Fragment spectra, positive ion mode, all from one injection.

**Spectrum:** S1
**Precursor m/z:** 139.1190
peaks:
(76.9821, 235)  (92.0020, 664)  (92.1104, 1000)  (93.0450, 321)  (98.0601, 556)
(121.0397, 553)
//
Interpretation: No confident match or formula. tR 0.2 min. CE 53.

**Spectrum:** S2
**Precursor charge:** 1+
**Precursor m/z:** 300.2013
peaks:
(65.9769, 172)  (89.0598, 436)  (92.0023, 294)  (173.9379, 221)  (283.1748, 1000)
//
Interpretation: Tentative composition C12H30NO7+. tR 0.3 min. CE 53.
Fragment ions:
  89.0598 = C4H9O2+
  283.1748 = C12H27O7+
Possible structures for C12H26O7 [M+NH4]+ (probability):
  Hexaethylene glycol, OCCOCCOCCOCCOCCOCCO, p=0.30
  other, p=0.70

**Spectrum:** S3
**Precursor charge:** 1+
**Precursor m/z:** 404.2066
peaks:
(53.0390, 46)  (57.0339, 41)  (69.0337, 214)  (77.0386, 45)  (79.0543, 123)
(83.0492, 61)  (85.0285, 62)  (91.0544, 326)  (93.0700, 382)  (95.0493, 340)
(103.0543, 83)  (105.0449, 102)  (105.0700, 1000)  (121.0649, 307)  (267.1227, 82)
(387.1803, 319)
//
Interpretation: Ion C22H30NO6+, likely [M+NH4]+ of C22H26O6; structure open. A better scan would help confirm this. tR 0.9 min. CE 53.
Fragment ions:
  53.0390 = C4H5+
  57.0339 = C3H5O+
  69.0337 = C4H5O+
  77.0386 = C6H5+
  79.0543 = C6H7+
  83.0492 = C5H7O+
  85.0285 = C4H5O2+
  91.0544 = C7H7+
  93.0700 = C7H9+
  95.0493 = C6H7O+
  103.0543 = C8H7+
  105.0700 = C8H9+
  121.0649 = C8H9O+
  267.1227 = C14H19O5+
  387.1803 = C22H27O6+
Possible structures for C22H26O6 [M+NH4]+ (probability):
  Cc1ccc(C2OC3COC(c4ccc(C)cc4)OC3C(C(O)CO)O2)cc1, p=0.26
  CC1(c2ccccc2)OC2COC(C)(c3ccccc3)OC2C(C(O)CO)O1, p=0.05
  Cc1ccccc1C1OC2COC(c3ccccc3C)OC2C(C(O)CO)O1, p=0.04
  Cc1ccc(C2OCC(C(O)C(O)C3COC(c4ccc(C)cc4)O3)O2)cc1, p=0.04
  Cc1ccc(C2OCC(C3OC(c4ccc(C)cc4)OC3C(O)CO)O2)cc1, p=0.03
  other, p=0.58

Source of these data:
Instrument: Thermo Q Exactive Orbitrap
Sample: run type: pooled QC; chromatography: HILIC; Merck SeQuant ZIC-HILIC (150 x 2.1 mm, 5 µm); sample source: Quality Control; material: Duodenum; treatment group: Quality Control
Data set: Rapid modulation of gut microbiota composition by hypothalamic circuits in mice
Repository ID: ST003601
